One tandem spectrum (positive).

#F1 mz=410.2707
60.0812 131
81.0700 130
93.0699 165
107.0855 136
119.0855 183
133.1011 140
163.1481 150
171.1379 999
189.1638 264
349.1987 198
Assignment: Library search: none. Ranked ion formulas (unconfirmed): C23H40NO3S+ (82% of fragment height). Fragments with one fitting formula: 171.1379 C10H19O2+, 163.1481 C12H19+, 119.0855 C9H11+, 107.0855 C8H11+, 93.0699 C7H9+, 81.0700 C6H9+, 60.0812 C3H10N+. It comes off at 5.7 min.

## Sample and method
Organism: Homo sapiens
MS platform: Q Exactive
Study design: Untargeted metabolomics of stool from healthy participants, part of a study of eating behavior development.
Extract: ethanol-water (9:1)
Method: C18 RP-UHPLC, Q Exactive, positive mode
Clinical group: healthy
Material: stool
Title: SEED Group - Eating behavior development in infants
